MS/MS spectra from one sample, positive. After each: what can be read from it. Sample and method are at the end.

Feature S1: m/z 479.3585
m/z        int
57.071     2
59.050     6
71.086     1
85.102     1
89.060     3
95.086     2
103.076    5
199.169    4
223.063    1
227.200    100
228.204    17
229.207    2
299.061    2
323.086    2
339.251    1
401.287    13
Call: Low-mass fragments fit 103.076 C5H11O2+, 59.050 C3H7O+. Retention time: 1556 s.

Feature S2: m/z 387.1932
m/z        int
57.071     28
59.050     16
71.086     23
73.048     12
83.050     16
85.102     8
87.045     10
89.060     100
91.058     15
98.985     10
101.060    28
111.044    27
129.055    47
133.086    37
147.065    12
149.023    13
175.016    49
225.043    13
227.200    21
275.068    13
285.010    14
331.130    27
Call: Low-mass fragments fit 129.055 C6H9O3+, 111.044 C6H7O2+, 101.060 C5H9O2+, 89.060 C4H9O2+, 87.045 C4H7O2+, 85.102 C6H13+, 83.050 C5H7O+, 71.086 C5H11+, 59.050 C3H7O+, 57.071 C4H9+. Possible markers: 89.060 (polyethylene glycol unit). Retention time: 1555 s.

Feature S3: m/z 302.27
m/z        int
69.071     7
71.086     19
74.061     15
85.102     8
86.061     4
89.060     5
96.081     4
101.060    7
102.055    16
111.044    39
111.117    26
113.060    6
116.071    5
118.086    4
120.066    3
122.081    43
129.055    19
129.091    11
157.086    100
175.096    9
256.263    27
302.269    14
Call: Low-mass fragments fit 122.081 C4H12NO3+, 111.117 C8H15+, 102.055 C4H8NO2+, 101.060 C5H9O2+, 85.102 C6H13+, 74.061 C3H8NO+, 71.086 C5H11+, 69.071 C5H9+. Retention time: 1557 s.

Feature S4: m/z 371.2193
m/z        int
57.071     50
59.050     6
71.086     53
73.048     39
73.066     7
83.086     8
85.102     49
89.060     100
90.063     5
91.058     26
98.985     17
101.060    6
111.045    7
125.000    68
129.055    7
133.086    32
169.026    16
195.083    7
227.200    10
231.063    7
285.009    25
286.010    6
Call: Low-mass fragments fit 129.055 C6H9O3+, 111.045 C6H7O2+, 101.060 C5H9O2+, 89.060 C4H9O2+, 85.102 C6H13+, 83.086 C6H11+, 73.066 C4H9O+, 71.086 C5H11+, 59.050 C3H7O+, 57.071 C4H9+. Possible markers: 89.060 (polyethylene glycol unit). Retention time: 1547 s.

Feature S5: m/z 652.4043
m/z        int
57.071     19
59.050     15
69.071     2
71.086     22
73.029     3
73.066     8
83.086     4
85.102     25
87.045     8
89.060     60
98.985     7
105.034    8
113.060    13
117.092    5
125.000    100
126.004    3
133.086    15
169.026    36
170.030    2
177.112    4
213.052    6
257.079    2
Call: Low-mass fragments fit 113.060 C6H9O2+, 89.060 C4H9O2+, 87.045 C4H7O2+, 85.102 C6H13+, 73.066 C4H9O+, 71.086 C5H11+, 59.050 C3H7O+, 57.071 C4H9+. Possible markers: 89.060 (polyethylene glycol unit). Retention time: 1549 s.

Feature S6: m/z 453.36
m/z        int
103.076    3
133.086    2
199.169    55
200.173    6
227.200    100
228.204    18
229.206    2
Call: Best ion formula, uncertain: C23H50NO7+. What was isolated is the M+1 isotope of that ion. Retention time: 1546 s.

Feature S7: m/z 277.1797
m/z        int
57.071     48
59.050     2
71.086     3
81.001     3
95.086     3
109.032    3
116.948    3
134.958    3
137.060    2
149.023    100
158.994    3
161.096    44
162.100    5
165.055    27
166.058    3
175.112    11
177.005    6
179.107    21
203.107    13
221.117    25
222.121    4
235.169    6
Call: Low-mass fragments fit 57.071 C4H9+. Retention time: 1547 s.

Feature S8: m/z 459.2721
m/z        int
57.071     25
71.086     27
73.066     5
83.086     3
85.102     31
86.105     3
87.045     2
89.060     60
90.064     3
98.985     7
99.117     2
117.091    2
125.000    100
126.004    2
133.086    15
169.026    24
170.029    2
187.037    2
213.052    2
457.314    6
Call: Low-mass fragments fit 89.060 C4H9O2+, 85.102 C6H13+, 71.086 C5H11+, 57.071 C4H9+. Possible markers: 89.060 (polyethylene glycol unit). Retention time: 1559 s.

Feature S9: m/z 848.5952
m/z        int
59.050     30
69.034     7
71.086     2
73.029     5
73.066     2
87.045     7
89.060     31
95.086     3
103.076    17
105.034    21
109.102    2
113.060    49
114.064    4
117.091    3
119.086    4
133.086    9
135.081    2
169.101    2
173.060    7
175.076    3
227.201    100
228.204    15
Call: Low-mass fragments fit 113.060 C6H9O2+, 103.076 C5H11O2+, 89.060 C4H9O2+, 87.045 C4H7O2+, 73.029 C3H5O2+, 69.034 C4H5O+, 59.050 C3H7O+. Possible markers: 89.060 (polyethylene glycol unit). Retention time: 1547 s.

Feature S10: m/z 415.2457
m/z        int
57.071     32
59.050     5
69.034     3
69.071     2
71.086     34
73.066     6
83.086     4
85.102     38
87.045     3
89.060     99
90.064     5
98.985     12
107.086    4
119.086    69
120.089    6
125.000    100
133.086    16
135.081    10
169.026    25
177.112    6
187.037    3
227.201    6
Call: Low-mass fragments fit 135.081 C9H11O+, 119.086 C9H11+, 89.060 C4H9O2+, 85.102 C6H13+, 73.066 C4H9O+, 71.086 C5H11+. Possible markers: 89.060 (polyethylene glycol unit). Retention time: 1549 s.

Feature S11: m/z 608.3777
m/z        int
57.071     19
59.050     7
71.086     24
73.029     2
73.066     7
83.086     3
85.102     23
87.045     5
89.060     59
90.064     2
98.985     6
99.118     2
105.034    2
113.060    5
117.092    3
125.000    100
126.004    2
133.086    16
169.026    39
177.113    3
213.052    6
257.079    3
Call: Low-mass fragments fit 89.060 C4H9O2+, 87.045 C4H7O2+, 85.102 C6H13+, 73.066 C4H9O+, 71.086 C5H11+, 59.050 C3H7O+, 57.071 C4H9+. Possible markers: 89.060 (polyethylene glycol unit). Retention time: 1547 s.

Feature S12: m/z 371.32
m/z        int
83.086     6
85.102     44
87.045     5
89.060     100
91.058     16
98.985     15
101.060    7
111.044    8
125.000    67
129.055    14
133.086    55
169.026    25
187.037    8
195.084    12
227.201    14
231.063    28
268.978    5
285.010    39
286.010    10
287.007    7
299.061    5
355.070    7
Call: Reads as siloxane background ion. A better scan would help confirm this. Retention time: 1551 s.

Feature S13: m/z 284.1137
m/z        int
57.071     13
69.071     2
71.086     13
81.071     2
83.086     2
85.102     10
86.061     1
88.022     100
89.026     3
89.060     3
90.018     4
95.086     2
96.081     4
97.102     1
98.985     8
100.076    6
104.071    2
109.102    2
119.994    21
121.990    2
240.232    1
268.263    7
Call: Low-mass fragments fit 100.076 C5H10NO+, 85.102 C6H13+, 71.086 C5H11+, 57.071 C4H9+. Retention time: 1552 s.

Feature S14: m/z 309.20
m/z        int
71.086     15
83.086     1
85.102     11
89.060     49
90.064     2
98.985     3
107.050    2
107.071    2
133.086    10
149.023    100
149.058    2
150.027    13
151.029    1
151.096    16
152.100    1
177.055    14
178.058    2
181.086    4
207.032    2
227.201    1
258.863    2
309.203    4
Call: Low-mass fragments fit 89.060 C4H9O2+, 85.102 C6H13+, 71.086 C5H11+. Possible markers: 89.060 (polyethylene glycol unit). Retention time: 1558 s.

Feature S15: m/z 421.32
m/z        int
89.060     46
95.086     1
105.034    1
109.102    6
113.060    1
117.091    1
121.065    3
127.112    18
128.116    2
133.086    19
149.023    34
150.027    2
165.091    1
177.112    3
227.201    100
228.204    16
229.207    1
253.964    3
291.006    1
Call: Low-mass fragments fit 109.102 C8H13+, 89.060 C4H9O2+. Possible markers: 89.060 (polyethylene glycol unit). Retention time: 1548 s.

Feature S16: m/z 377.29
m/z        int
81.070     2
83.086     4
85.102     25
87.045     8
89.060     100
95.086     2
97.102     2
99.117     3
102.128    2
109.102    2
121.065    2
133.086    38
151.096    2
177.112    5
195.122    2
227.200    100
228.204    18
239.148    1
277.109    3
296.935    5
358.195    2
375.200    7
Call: Low-mass fragments fit 89.060 C4H9O2+, 87.045 C4H7O2+, 85.102 C6H13+. Possible markers: 89.060 (polyethylene glycol unit). Retention time: 1553 s.

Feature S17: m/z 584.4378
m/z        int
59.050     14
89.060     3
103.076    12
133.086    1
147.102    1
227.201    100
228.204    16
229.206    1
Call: Low-mass fragments fit 103.076 C5H11O2+, 59.050 C3H7O+. Retention time: 1555 s.

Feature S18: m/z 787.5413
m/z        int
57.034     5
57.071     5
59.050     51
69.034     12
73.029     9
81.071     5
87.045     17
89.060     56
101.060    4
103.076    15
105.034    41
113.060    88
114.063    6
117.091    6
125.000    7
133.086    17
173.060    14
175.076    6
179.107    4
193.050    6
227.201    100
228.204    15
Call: Low-mass fragments fit 117.091 C6H13O2+, 113.060 C6H9O2+, 103.076 C5H11O2+, 89.060 C4H9O2+, 87.045 C4H7O2+, 73.029 C3H5O2+, 69.034 C4H5O+, 59.050 C3H7O+, 57.034 C3H5O+. Possible markers: 89.060 (polyethylene glycol unit). Retention time: 1553 s.

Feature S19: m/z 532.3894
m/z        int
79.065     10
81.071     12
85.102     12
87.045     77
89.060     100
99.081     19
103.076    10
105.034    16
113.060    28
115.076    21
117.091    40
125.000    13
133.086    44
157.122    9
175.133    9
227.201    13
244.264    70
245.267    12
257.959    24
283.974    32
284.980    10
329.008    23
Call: Low-mass fragments fit 117.091 C6H13O2+, 115.076 C6H11O2+, 113.060 C6H9O2+, 103.076 C5H11O2+, 99.081 C6H11O+, 89.060 C4H9O2+, 87.045 C4H7O2+, 85.102 C6H13+, 81.071 C6H9+. Possible markers: 89.060 (polyethylene glycol unit). Retention time: 1548 s.

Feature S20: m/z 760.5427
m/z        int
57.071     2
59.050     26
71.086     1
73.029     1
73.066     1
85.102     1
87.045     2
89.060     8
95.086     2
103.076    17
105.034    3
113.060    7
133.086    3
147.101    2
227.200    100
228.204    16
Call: Low-mass fragments fit 113.060 C6H9O2+, 103.076 C5H11O2+, 89.060 C4H9O2+, 59.050 C3H7O+. Retention time: 1555 s.

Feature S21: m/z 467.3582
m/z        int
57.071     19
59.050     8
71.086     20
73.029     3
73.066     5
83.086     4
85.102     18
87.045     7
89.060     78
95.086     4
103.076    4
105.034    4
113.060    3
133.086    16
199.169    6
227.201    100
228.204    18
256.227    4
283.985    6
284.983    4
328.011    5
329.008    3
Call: Low-mass fragments fit 89.060 C4H9O2+, 87.045 C4H7O2+, 85.102 C6H13+, 73.066 C4H9O+, 71.086 C5H11+, 59.050 C3H7O+, 57.071 C4H9+. Possible markers: 89.060 (polyethylene glycol unit). Retention time: 1556 s.

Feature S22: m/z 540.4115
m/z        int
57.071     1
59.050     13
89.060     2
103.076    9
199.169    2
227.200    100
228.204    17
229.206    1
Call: Low-mass fragments fit 103.076 C5H11O2+, 59.050 C3H7O+. Retention time: 1550 s.

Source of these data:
Organism: Theonella swinhoei
Acquired on: Q Exactive
Preparation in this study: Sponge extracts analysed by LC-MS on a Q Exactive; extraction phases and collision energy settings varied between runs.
Title: Theonella swinhoei (white chemotype)
Repository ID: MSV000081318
